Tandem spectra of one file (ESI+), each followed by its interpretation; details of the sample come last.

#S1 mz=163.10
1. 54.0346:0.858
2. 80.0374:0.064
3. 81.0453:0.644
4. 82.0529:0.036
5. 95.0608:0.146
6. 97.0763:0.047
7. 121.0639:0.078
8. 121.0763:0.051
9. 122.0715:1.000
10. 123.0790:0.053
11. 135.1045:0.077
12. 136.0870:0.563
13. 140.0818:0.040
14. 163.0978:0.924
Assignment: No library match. No confident formula. Fragments with one fitting formula: 122.0715 C6H8N3+, 121.0763 C7H9N2+, 95.0608 C5H7N2+, 81.0453 C4H5N2+, 54.0346 C3H4N+. Retention time: 9.4 min.

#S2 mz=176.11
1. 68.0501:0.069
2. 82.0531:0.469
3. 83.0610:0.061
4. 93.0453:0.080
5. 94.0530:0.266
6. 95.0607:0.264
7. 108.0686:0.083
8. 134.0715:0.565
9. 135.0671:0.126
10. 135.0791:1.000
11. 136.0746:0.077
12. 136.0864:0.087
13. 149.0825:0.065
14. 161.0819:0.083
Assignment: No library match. No confident formula. Retention time: 9.4 min.

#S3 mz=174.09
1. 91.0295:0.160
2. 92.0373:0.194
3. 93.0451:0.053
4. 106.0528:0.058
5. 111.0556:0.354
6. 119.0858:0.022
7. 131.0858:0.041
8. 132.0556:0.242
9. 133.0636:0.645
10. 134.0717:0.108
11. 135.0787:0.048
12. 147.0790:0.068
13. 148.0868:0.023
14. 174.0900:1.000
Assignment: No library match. No confident formula. Fragments with one fitting formula: 134.0717 C7H8N3+, 132.0556 C7H6N3+, 131.0858 C10H11+. Retention time: 9.5 min.

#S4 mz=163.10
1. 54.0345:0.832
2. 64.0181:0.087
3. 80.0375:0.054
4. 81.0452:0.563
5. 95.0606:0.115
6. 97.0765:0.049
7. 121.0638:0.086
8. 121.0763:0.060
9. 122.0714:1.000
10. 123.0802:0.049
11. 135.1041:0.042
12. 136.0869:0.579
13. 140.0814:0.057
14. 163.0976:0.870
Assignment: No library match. No confident formula. Fragments with one fitting formula: 121.0763 C7H9N2+, 95.0606 C5H7N2+, 81.0452 C4H5N2+, 54.0345 C3H4N+. Retention time: 9.5 min.

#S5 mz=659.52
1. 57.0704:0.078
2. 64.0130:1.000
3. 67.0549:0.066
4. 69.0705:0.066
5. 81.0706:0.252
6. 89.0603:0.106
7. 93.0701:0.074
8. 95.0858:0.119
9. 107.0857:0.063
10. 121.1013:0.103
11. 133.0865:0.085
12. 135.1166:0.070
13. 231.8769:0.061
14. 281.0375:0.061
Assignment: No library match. No confident formula. Fragments with one fitting formula: 135.1166 C10H15+, 133.0865 C6H13O3+, 107.0857 C8H11+, 95.0858 C7H11+, 93.0701 C7H9+, 89.0603 C4H9O2+, 81.0706 C6H9+, 69.0705 C5H9+, 67.0549 C5H7+, 57.0704 C4H9+. Retention time: 9.5 min.

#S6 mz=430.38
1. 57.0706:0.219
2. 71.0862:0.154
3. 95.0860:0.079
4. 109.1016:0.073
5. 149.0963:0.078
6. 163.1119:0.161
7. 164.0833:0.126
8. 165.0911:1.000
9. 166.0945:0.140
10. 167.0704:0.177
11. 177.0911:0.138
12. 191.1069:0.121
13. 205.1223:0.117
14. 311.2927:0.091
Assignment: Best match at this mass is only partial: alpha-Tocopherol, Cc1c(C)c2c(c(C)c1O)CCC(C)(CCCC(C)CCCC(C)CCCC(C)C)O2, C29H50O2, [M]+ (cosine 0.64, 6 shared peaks). No confident formula. Fragments with one fitting formula: 163.1119 C11H15O+, 149.0963 C10H13O+, 109.1016 C8H13+, 95.0860 C7H11+, 71.0862 C5H11+, 57.0706 C4H9+. Retention time: 9.5 min.

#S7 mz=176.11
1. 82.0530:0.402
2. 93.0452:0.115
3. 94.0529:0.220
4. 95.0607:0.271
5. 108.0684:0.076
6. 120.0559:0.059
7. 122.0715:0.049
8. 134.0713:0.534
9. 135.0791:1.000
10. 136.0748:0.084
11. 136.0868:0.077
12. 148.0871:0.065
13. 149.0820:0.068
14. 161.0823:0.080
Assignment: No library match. No confident formula. Retention time: 9.5 min.

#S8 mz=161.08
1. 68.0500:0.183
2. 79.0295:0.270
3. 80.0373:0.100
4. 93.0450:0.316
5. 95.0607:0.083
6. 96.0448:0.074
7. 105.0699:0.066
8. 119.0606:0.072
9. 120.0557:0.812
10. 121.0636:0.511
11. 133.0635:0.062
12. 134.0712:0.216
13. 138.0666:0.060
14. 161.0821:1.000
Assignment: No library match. No confident formula. Fragments with one fitting formula: 96.0448 C5H6NO+, 95.0607 C5H7N2+, 93.0450 C5H5N2+, 79.0295 C4H3N2+, 68.0500 C4H6N+. Retention time: 9.5 min.

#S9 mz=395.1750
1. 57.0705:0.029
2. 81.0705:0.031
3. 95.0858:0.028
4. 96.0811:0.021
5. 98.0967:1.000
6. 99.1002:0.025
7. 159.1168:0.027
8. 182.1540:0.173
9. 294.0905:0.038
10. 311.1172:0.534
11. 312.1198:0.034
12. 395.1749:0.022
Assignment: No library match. No confident formula. Fragments with one fitting formula: 98.0967 C6H12N+. Retention time: 9.5 min.

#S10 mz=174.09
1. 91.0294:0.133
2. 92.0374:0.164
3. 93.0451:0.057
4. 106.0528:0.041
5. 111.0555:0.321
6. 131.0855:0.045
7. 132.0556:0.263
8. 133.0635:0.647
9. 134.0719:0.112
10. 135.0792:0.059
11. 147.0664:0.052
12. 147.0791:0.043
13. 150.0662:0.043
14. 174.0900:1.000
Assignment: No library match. No confident formula. Fragments with one fitting formula: 132.0556 C7H6N3+, 131.0855 C10H11+. Retention time: 9.5 min.

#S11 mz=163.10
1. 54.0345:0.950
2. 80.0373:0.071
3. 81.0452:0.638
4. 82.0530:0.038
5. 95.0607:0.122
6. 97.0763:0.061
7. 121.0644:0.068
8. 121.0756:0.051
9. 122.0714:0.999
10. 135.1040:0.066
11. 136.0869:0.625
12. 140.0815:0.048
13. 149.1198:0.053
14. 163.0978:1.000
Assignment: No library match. No confident formula. Fragments with one fitting formula: 95.0607 C5H7N2+, 81.0452 C4H5N2+, 54.0345 C3H4N+. Retention time: 9.5 min.

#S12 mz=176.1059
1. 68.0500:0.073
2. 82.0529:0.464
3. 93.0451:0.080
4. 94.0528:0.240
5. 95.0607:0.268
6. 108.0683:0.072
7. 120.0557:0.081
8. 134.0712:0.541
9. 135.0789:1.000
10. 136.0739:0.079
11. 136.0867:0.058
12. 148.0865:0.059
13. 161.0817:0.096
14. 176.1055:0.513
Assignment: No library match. No confident formula. Fragments with one fitting formula: 136.0867 C7H10N3+, 134.0712 C7H8N3+, 120.0557 C6H6N3+, 68.0500 C4H6N+. Retention time: 9.6 min.

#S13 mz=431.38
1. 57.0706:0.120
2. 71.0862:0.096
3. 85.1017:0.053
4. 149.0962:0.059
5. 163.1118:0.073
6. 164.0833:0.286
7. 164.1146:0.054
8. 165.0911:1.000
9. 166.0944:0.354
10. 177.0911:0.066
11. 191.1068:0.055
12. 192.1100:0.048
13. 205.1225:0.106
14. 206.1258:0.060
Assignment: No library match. No confident formula. Fragments with one fitting formula: 149.0962 C10H13O+, 85.1017 C6H13+, 71.0862 C5H11+, 57.0706 C4H9+. Retention time: 9.6 min.

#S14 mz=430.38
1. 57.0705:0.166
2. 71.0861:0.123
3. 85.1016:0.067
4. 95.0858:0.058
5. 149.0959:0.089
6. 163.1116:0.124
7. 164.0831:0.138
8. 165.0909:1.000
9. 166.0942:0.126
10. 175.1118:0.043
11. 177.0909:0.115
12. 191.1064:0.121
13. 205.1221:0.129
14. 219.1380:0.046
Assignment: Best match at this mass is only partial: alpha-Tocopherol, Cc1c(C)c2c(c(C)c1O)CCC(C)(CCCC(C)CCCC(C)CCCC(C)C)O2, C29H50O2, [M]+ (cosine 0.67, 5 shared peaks). No confident formula. Fragments with one fitting formula: 95.0858 C7H11+, 85.1016 C6H13+, 71.0861 C5H11+, 57.0705 C4H9+. Retention time: 9.6 min.

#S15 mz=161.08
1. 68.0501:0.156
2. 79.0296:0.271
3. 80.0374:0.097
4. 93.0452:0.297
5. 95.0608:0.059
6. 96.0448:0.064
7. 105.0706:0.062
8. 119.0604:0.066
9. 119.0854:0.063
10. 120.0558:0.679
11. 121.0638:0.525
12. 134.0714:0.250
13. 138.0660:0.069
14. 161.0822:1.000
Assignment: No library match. No confident formula. Fragments with one fitting formula: 96.0448 C5H6NO+, 95.0608 C5H7N2+, 93.0452 C5H5N2+, 79.0296 C4H3N2+, 68.0501 C4H6N+. Retention time: 9.6 min.

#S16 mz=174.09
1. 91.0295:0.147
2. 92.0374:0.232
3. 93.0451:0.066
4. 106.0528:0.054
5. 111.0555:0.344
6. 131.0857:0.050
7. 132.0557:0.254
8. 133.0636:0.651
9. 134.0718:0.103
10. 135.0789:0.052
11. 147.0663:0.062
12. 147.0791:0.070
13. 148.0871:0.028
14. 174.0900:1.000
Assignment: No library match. No confident formula. Fragments with one fitting formula: 132.0557 C7H6N3+, 131.0857 C10H11+. Retention time: 9.6 min.

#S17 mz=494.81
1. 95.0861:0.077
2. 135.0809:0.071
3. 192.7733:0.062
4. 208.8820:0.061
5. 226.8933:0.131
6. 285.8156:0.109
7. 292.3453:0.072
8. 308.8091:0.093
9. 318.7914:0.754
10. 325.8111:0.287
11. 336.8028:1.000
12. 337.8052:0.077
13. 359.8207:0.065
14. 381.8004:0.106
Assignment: Likely inorganic or metal-containing ion. Retention time: 9.6 min.

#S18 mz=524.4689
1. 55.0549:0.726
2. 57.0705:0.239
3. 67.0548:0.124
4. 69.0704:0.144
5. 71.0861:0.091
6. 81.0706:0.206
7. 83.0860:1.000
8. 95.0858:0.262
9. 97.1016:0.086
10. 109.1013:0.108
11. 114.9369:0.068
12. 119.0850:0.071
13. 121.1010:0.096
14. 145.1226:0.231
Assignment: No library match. No confident formula. Fragments with one fitting formula: 145.1226 C8H17O2+, 109.1013 C8H13+, 97.1016 C7H13+, 95.0858 C7H11+, 83.0860 C6H11+, 81.0706 C6H9+, 71.0861 C5H11+, 69.0704 C5H9+, 67.0548 C5H7+, 57.0705 C4H9+, 55.0549 C4H7+. Retention time: 9.6 min.

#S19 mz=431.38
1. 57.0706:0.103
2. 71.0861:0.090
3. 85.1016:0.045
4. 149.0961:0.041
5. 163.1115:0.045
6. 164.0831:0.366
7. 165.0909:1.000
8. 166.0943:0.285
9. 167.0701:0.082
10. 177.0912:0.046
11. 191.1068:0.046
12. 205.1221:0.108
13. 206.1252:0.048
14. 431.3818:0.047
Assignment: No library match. No confident formula. Fragments with one fitting formula: 71.0861 C5H11+, 57.0706 C4H9+. Retention time: 9.6 min.

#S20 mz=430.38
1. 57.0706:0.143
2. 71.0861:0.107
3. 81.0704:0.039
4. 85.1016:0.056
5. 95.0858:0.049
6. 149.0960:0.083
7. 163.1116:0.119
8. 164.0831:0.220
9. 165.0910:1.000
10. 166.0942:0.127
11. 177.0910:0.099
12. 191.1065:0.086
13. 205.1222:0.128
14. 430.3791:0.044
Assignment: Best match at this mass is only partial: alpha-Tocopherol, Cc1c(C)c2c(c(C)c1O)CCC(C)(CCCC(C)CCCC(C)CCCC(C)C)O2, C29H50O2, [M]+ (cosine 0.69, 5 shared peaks). No confident formula. Fragments with one fitting formula: 85.1016 C6H13+, 71.0861 C5H11+, 57.0706 C4H9+. Retention time: 9.7 min.

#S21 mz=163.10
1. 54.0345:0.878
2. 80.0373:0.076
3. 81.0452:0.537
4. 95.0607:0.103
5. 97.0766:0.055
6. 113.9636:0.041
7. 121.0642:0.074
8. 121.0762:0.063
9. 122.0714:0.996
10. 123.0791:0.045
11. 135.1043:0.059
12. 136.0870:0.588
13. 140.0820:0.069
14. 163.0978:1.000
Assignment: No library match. No confident formula. Fragments with one fitting formula: 121.0762 C7H9N2+, 95.0607 C5H7N2+, 81.0452 C4H5N2+, 54.0345 C3H4N+. Retention time: 9.7 min.

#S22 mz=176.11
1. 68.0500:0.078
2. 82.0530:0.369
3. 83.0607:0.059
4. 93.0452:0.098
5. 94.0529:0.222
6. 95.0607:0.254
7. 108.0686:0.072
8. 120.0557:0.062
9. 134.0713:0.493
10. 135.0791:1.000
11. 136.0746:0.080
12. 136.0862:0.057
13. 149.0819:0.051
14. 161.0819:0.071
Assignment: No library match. No confident formula. Retention time: 9.7 min.

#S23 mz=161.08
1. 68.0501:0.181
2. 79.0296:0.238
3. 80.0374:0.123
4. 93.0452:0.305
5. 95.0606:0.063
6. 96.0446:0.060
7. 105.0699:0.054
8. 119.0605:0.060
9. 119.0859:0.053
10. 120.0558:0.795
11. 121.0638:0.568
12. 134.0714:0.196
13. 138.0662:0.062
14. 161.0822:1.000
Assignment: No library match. No confident formula. Fragments with one fitting formula: 96.0446 C5H6NO+, 95.0606 C5H7N2+, 93.0452 C5H5N2+, 79.0296 C4H3N2+, 68.0501 C4H6N+. Retention time: 9.7 min.

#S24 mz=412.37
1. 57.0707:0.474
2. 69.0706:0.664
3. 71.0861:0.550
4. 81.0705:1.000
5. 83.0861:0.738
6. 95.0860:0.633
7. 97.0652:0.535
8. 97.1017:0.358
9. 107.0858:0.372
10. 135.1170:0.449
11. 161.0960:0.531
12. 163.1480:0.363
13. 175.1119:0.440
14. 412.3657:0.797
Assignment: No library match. No confident formula. Fragments with one fitting formula: 163.1480 C12H19+, 135.1170 C10H15+, 107.0858 C8H11+, 97.1017 C7H13+, 97.0652 C6H9O+, 95.0860 C7H11+, 83.0861 C6H11+, 81.0705 C6H9+, 71.0861 C5H11+, 69.0706 C5H9+, 57.0707 C4H9+. Retention time: 9.7 min.

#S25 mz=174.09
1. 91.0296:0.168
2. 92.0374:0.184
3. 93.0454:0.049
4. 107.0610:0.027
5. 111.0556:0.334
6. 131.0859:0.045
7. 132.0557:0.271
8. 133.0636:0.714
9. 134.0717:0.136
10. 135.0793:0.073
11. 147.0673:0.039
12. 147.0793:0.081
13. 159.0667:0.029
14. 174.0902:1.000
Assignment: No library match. No confident formula. Fragments with one fitting formula: 134.0717 C7H8N3+, 132.0557 C7H6N3+, 131.0859 C10H11+. Retention time: 9.7 min.

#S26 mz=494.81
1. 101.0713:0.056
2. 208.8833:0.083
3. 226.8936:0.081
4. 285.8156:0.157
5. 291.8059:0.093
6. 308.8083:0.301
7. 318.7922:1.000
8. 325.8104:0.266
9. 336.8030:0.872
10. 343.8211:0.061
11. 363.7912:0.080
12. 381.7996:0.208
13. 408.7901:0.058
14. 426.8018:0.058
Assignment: Likely inorganic or metal-containing ion. Retention time: 9.7 min.

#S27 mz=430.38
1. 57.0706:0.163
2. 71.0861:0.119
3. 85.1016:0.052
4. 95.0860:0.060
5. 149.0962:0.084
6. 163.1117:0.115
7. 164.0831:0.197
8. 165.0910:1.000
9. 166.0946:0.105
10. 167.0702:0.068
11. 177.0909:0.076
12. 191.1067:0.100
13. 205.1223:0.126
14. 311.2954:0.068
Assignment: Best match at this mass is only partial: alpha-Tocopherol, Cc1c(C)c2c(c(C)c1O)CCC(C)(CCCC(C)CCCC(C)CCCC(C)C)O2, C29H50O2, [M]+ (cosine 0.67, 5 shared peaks). No confident formula. Fragments with one fitting formula: 149.0962 C10H13O+, 95.0860 C7H11+, 85.1016 C6H13+, 71.0861 C5H11+, 57.0706 C4H9+. Retention time: 9.7 min.

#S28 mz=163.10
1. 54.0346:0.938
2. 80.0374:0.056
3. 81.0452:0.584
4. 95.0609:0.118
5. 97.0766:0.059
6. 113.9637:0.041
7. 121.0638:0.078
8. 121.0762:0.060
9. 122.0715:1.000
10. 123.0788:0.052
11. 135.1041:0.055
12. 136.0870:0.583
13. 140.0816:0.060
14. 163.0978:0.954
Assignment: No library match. No confident formula. Fragments with one fitting formula: 122.0715 C6H8N3+, 121.0762 C7H9N2+, 95.0609 C5H7N2+, 81.0452 C4H5N2+, 54.0346 C3H4N+. Retention time: 9.7 min.

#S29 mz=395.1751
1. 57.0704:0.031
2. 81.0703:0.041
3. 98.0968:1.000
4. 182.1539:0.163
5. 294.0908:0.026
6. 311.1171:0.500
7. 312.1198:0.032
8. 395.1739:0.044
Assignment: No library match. No confident formula. Fragments with one fitting formula: 98.0968 C6H12N+. Retention time: 9.7 min.

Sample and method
Organism or sample type: Euphorbiaceae
Acquired on: Q-Exactive Plus
Preparation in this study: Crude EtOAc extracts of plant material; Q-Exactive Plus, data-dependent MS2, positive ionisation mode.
Method: Q-Exactive Plus, ddMS2, positive mode
Setting: New Caledonia
Material: plant crude extract
Extract: ethyl acetate
Title: New Caledonian Euphorbiaceae part1
Tags: euphorbiaceae, new-caledonia
